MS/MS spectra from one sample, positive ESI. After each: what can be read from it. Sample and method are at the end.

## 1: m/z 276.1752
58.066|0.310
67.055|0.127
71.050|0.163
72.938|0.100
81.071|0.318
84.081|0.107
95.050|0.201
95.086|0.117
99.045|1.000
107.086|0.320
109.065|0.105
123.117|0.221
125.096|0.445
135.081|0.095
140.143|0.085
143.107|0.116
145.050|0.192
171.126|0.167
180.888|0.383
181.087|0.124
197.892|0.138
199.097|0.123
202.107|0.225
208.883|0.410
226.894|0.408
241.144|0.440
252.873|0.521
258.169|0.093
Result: Small ions: 140.143 C9H18N+, 123.117 C9H15+, 95.086 C7H11+, 84.081 C5H10N+, 81.071 C6H9+, 71.050 C4H7O+, 67.055 C5H7+, 58.066 C3H8N+. No formula scored well. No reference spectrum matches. It comes off at 3.0 min.

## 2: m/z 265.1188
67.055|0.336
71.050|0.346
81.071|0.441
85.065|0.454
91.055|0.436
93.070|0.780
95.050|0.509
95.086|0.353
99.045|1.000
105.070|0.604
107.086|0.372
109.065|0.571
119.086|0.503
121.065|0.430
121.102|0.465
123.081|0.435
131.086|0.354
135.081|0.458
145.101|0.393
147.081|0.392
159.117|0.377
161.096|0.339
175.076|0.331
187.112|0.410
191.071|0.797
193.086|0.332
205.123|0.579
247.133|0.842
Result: [M+H]+ of C13H16N2O4, probably Phenylacetylglutamine, NC(=O)CCC(NC(=O)Cc1ccccc1)C(=O)O. Class: Carboxylic acids and derivatives. A better scan would help confirm this. Estimated probability 0.75. It comes off at 3.0 min.
Structure candidates for C13H16N2O4 [M+H]+, most likely first: Phenylacetylglutamine, NC(=O)CCC(NC(=O)Cc1ccccc1)C(=O)O, p=75% | other, p=25%
Fragment ions: m/z 67.055 C5H7+ | m/z 71.050 C4H7O+ | m/z 81.071 C6H9+ | m/z 85.065 C5H9O+ | m/z 91.055 C7H7+ benzyl/tropylium | m/z 93.070 C7H9+ (*Cc1ccccc1) | m/z 95.050 C6H7O+ | m/z 95.086 C7H11+ | m/z 99.045 C5H7O2+ | m/z 105.070 C8H9+ | m/z 107.086 C8H11+ | m/z 109.065 C7H9O+ | m/z 119.086 C9H11+ | m/z 121.065 C8H9O+ (*C(=O)Cc1ccccc1) | m/z 121.102 C9H13+ | m/z 131.086 C10H11+ | m/z 135.081 C9H11O+ | m/z 145.101 C11H13+ | m/z 147.081 C10H11O+ | m/z 159.117 C12H15+ | m/z 161.096 C11H13O+ | m/z 175.076 C11H11O2+ loss of C2H6N2O2 | m/z 191.071 C11H11O3+ loss of C2H6N2O | m/z 193.086 C11H13O3+ loss of C2H4N2O

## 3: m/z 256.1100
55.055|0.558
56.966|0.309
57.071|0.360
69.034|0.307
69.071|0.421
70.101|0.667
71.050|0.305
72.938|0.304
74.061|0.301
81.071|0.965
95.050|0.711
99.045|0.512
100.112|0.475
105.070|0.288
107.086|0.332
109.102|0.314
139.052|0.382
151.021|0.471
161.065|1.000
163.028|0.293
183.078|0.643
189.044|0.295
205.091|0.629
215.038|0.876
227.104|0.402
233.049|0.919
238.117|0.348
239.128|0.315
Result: Small ions: 109.102 C8H13+, 107.086 C8H11+, 105.070 C8H9+, 100.112 C6H14N+, 99.045 C5H7O2+, 81.071 C6H9+, 74.061 C3H8NO+, 71.050 C4H7O+, 69.071 C5H9+, 69.034 C4H5O+, 57.071 C4H9+, 55.055 C4H7+. No formula scored well. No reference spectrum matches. It comes off at 3.0 min.

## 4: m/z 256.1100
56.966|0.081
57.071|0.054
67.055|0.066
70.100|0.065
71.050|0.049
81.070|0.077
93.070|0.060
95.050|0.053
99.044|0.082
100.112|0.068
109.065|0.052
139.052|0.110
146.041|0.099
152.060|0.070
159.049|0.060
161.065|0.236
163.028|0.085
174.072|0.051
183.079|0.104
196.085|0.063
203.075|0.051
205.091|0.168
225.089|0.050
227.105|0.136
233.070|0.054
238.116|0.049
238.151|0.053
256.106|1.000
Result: Small ions: 100.112 C6H14N+, 93.070 C7H9+, 81.070 C6H9+, 71.050 C4H7O+, 67.055 C5H7+, 57.071 C4H9+. No formula scored well. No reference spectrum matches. It comes off at 3.0 min.

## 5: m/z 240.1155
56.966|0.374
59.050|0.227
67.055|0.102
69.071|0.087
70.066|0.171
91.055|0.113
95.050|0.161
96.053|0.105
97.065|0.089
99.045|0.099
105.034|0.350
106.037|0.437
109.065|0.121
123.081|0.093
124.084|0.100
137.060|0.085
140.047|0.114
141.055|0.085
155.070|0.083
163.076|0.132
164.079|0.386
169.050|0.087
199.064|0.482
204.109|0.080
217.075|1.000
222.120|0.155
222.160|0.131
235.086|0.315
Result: Small ions: 95.050 C6H7O+, 91.055 C7H7+, 70.066 C4H8N+, 69.071 C5H9+, 67.055 C5H7+, 59.050 C3H7O+. Possible markers: 70.066 (proline immonium). No formula scored well. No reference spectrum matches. It comes off at 3.0 min.

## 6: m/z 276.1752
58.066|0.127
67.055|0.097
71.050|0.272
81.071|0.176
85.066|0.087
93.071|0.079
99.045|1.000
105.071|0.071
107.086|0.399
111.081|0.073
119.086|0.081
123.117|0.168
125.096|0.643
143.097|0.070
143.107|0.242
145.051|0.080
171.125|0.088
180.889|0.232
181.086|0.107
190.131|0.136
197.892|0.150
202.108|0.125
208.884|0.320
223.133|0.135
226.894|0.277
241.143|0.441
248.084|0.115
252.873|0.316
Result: Small ions: 123.117 C9H15+, 119.086 C9H11+, 111.081 C7H11O+, 105.071 C8H9+, 99.045 C5H7O2+, 93.071 C7H9+, 85.066 C5H9O+, 81.071 C6H9+, 71.050 C4H7O+, 67.055 C5H7+, 58.066 C3H8N+. No formula scored well. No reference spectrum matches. It comes off at 3.0 min.

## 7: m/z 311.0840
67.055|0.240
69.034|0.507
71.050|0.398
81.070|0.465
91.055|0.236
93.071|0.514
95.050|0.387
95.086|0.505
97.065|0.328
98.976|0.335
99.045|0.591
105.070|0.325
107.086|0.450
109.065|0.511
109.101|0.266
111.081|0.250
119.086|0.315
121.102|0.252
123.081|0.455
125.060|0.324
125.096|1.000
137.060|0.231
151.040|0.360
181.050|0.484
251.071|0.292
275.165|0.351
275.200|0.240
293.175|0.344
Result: Ranked ion formulas (unconfirmed): C18H16O3P+ (score 0.52, explains 81%). Top candidate: [M+H]+ of C18H15O3P. If C18H16O3P+: main product ions: 119.086 C9H11+, 107.086 C8H11+, 105.070 C8H9+, 93.071 C7H9+, 91.055 C7H7+, 81.070 C6H9+, 67.055 C5H7+. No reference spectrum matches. It comes off at 3.0 min.

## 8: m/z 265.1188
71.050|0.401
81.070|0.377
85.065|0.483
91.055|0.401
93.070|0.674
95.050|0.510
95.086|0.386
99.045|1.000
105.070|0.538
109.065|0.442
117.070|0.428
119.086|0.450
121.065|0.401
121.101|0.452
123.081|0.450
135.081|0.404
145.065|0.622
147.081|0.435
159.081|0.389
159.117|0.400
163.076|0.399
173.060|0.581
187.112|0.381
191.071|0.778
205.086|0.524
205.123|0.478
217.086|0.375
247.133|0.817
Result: [M+H]+ of C13H16N2O4, probably Phenylacetylglutamine, NC(=O)CCC(NC(=O)Cc1ccccc1)C(=O)O. Class: Carboxylic acids and derivatives. A better scan would help confirm this. Estimated probability 0.75. It comes off at 3.0 min.
Structure candidates for C13H16N2O4 [M+H]+, most likely first: Phenylacetylglutamine, NC(=O)CCC(NC(=O)Cc1ccccc1)C(=O)O, p=75% | other, p=25%
Fragment ions: m/z 71.050 C4H7O+ | m/z 81.070 C6H9+ | m/z 85.065 C5H9O+ | m/z 91.055 C7H7+ benzyl/tropylium | m/z 93.070 C7H9+ (*Cc1ccccc1) | m/z 95.050 C6H7O+ | m/z 95.086 C7H11+ | m/z 99.045 C5H7O2+ | m/z 105.070 C8H9+ | m/z 109.065 C7H9O+ | m/z 117.070 C9H9+ | m/z 119.086 C9H11+ | m/z 121.065 C8H9O+ (*C(=O)Cc1ccccc1) | m/z 121.101 C9H13+ | m/z 135.081 C9H11O+ | m/z 145.065 C10H9O+ | m/z 147.081 C10H11O+ | m/z 159.081 C11H11O+ | m/z 159.117 C12H15+ | m/z 163.076 C10H11O2+ | m/z 173.060 C11H9O2+ loss of C2H8N2O2 | m/z 191.071 C11H11O3+ loss of C2H6N2O | m/z 205.086 C12H13O3+ loss of CH4N2O

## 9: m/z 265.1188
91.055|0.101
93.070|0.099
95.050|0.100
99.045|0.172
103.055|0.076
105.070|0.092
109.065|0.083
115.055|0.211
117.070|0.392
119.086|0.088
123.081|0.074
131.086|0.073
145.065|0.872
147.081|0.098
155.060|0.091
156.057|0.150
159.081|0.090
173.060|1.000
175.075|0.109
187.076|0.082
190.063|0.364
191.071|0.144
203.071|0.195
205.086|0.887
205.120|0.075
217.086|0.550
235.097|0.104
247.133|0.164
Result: Likely formula C13H16N2O4 ([M+H]+, ion C13H17N2O4+). Estimated probability 0.75. It comes off at 3.0 min.
Fragment ions: m/z 91.055 C7H7+ | m/z 93.070 C7H9+ | m/z 95.050 C6H7O+ | m/z 99.045 C5H7O2+ | m/z 103.055 C8H7+ | m/z 105.070 C8H9+ | m/z 109.065 C7H9O+ | m/z 115.055 C9H7+ | m/z 117.070 C9H9+ | m/z 119.086 C9H11+ | m/z 131.086 C10H11+ | m/z 145.065 C10H9O+ | m/z 147.081 C10H11O+ | m/z 155.060 C10H7N2+ | m/z 156.057 C11H8O+• | m/z 159.081 C11H11O+ | m/z 173.060 C11H9O2+ loss of C2H8N2O2 | m/z 175.075 C11H11O2+ loss of C2H6N2O2 | m/z 187.076 C12H11O2+ loss of CH6N2O2 | m/z 190.063 C11H10O3+• | m/z 191.071 C11H11O3+ loss of C2H6N2O | m/z 203.071 C12H11O3+ loss of CH6N2O | m/z 205.086 C12H13O3+ loss of CH4N2O

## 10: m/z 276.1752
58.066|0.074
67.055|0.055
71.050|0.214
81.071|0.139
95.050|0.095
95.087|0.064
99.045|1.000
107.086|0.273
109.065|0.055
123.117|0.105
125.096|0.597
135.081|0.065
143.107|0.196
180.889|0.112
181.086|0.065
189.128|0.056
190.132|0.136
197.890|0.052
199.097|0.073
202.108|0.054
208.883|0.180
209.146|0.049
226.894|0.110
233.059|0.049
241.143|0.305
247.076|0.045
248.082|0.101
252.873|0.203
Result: Small ions: 123.117 C9H15+, 95.087 C7H11+, 81.071 C6H9+, 71.050 C4H7O+, 67.055 C5H7+, 58.066 C3H8N+. No formula scored well. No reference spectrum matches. It comes off at 3.0 min.

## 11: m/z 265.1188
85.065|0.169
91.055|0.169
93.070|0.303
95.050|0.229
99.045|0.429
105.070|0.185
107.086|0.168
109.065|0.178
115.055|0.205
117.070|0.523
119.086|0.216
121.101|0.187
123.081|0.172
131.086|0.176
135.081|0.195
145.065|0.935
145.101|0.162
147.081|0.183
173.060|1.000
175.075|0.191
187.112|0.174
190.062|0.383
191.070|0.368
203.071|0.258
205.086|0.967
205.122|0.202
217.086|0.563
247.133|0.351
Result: Tentative composition C13H17N2O4+. Estimated probability 0.60. It comes off at 3.0 min.
Fragment ions: m/z 85.065 C5H9O+ | m/z 91.055 C7H7+ | m/z 93.070 C7H9+ | m/z 95.050 C6H7O+ | m/z 99.045 C5H7O2+ | m/z 105.070 C8H9+ | m/z 107.086 C8H11+ | m/z 109.065 C7H9O+ | m/z 115.055 C9H7+ | m/z 117.070 C9H9+ | m/z 119.086 C9H11+ | m/z 121.101 C9H13+ | m/z 131.086 C10H11+ | m/z 135.081 C9H11O+ | m/z 145.065 C10H9O+ | m/z 145.101 C11H13+ | m/z 147.081 C10H11O+ | m/z 173.060 C11H9O2+ loss of C2H8N2O2 | m/z 175.075 C11H11O2+ loss of C2H6N2O2 | m/z 190.062 C11H10O3+• | m/z 191.070 C11H11O3+ loss of C2H6N2O | m/z 203.071 C12H11O3+ loss of CH6N2O | m/z 205.086 C12H13O3+ loss of CH4N2O

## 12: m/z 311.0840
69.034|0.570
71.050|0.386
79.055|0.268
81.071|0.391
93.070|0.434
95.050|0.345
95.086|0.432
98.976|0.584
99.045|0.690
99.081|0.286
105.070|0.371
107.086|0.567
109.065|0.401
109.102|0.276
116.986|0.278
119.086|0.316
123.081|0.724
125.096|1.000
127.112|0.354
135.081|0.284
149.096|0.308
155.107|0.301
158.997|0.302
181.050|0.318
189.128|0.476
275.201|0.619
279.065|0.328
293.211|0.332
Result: Small ions: 119.086 C9H11+, 109.102 C8H13+, 107.086 C8H11+, 105.070 C8H9+, 99.081 C6H11O+, 95.086 C7H11+, 93.070 C7H9+, 81.071 C6H9+, 79.055 C6H7+, 71.050 C4H7O+, 69.034 C4H5O+. No formula scored well. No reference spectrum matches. It comes off at 3.0 min.

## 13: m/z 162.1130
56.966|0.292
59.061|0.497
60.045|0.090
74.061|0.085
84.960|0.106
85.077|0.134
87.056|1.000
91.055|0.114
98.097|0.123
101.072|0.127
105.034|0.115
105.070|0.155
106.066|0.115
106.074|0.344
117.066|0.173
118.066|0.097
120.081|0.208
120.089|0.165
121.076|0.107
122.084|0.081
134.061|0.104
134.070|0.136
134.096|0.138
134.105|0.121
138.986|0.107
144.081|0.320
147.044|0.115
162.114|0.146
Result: Neutral losses: CH2O2 + H2O to 98.097. Small ions: 134.096 C9H12N+, 101.072 C4H9N2O+, 98.097 C6H12N+, 87.056 C3H7N2O+, 85.077 C4H9N2+, 74.061 C3H8NO+, 60.045 C2H6NO+. No formula scored well. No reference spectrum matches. It comes off at 3.0 min.

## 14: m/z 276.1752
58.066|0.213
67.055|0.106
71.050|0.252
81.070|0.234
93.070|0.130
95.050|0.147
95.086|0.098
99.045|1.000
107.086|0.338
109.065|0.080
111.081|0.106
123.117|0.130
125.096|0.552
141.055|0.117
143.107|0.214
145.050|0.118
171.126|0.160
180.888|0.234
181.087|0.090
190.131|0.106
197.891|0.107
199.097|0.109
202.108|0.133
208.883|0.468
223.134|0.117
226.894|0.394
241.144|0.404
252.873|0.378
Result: Small ions: 123.117 C9H15+, 95.086 C7H11+, 93.070 C7H9+, 81.070 C6H9+, 71.050 C4H7O+, 67.055 C5H7+, 58.066 C3H8N+. No formula scored well. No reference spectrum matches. It comes off at 3.0 min.

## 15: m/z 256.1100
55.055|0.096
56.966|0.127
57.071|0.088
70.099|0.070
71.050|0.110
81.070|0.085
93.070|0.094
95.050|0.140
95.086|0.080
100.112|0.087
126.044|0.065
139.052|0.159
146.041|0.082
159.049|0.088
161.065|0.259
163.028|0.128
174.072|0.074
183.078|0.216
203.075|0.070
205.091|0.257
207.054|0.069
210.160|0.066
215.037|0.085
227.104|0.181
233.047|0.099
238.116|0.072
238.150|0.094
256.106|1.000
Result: Small ions: 100.112 C6H14N+, 95.086 C7H11+, 95.050 C6H7O+, 93.070 C7H9+, 81.070 C6H9+, 71.050 C4H7O+, 57.071 C4H9+, 55.055 C4H7+. No formula scored well. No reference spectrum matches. It comes off at 3.0 min.

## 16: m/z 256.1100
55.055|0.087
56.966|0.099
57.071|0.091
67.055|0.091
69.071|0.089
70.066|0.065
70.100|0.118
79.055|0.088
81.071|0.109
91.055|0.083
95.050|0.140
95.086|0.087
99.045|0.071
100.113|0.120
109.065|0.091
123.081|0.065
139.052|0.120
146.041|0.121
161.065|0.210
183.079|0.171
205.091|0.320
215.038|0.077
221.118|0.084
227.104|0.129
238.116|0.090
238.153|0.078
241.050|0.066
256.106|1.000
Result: Small ions: 100.113 C6H14N+, 99.045 C5H7O2+, 95.086 C7H11+, 95.050 C6H7O+, 91.055 C7H7+, 81.071 C6H9+, 79.055 C6H7+, 70.066 C4H8N+, 69.071 C5H9+, 67.055 C5H7+, 57.071 C4H9+, 55.055 C4H7+. Possible markers: 91.055 (benzyl or tropylium), 70.066 (proline immonium). No formula scored well. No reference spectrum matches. It comes off at 3.0 min.

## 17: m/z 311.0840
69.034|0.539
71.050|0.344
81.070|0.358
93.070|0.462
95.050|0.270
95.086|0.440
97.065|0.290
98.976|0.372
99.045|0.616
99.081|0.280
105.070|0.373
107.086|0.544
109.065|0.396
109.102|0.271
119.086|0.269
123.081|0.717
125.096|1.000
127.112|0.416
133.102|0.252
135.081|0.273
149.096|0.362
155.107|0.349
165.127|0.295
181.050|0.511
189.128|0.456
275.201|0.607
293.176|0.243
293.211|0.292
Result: Small ions: 119.086 C9H11+, 109.102 C8H13+, 107.086 C8H11+, 105.070 C8H9+, 99.045 C5H7O2+, 95.086 C7H11+, 93.070 C7H9+, 81.070 C6H9+, 71.050 C4H7O+, 69.034 C4H5O+. No formula scored well. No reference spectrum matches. It comes off at 3.0 min.

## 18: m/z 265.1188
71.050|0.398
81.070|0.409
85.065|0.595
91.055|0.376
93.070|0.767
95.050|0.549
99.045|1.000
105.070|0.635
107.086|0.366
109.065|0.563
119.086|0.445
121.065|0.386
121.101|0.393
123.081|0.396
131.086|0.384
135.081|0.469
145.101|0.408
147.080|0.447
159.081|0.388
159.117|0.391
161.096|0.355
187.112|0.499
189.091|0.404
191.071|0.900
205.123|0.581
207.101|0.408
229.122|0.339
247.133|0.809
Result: [M+H]+ of C13H16N2O4, probably Phenylacetylglutamine, NC(=O)CCC(NC(=O)Cc1ccccc1)C(=O)O. A better scan would help confirm this. Estimated probability 0.75. It comes off at 3.0 min.
Structure candidates for C13H16N2O4 [M+H]+, most likely first: Phenylacetylglutamine, NC(=O)CCC(NC(=O)Cc1ccccc1)C(=O)O, p=75% | other, p=25%
Fragment ions: m/z 71.050 C4H7O+ | m/z 81.070 C6H9+ | m/z 85.065 C5H9O+ | m/z 91.055 C7H7+ benzyl/tropylium | m/z 93.070 C7H9+ (*Cc1ccccc1) | m/z 95.050 C6H7O+ | m/z 99.045 C5H7O2+ | m/z 105.070 C8H9+ | m/z 107.086 C8H11+ | m/z 109.065 C7H9O+ | m/z 119.086 C9H11+ | m/z 121.065 C8H9O+ (*C(=O)Cc1ccccc1) | m/z 121.101 C9H13+ | m/z 131.086 C10H11+ | m/z 135.081 C9H11O+ | m/z 145.101 C11H13+ | m/z 147.080 C10H11O+ | m/z 159.081 C11H11O+ | m/z 159.117 C12H15+ | m/z 161.096 C11H13O+ | m/z 189.091 C12H13O2+ loss of CH4N2O2 | m/z 191.071 C11H11O3+ loss of C2H6N2O | m/z 207.101 C12H15O3+ loss of CH2N2O

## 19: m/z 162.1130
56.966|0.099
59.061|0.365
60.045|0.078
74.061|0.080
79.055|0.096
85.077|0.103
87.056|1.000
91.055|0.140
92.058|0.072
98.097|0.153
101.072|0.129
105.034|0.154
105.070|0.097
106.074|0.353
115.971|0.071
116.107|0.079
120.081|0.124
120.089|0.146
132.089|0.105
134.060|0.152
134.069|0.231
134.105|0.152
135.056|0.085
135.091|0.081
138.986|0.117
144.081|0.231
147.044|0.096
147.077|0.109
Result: Tentative composition C7H16NO3+. Much of the strong signal is not assigned to this ion. It comes off at 3.0 min.

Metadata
Source given for the study: chemicals
MS platform: Q Exactive Plus
Setting: Floor surface
Time: 45 min
Material: carnitine
Dose: 10 uM
Dataset: Swabbing Project Massive Documents data
MassIVE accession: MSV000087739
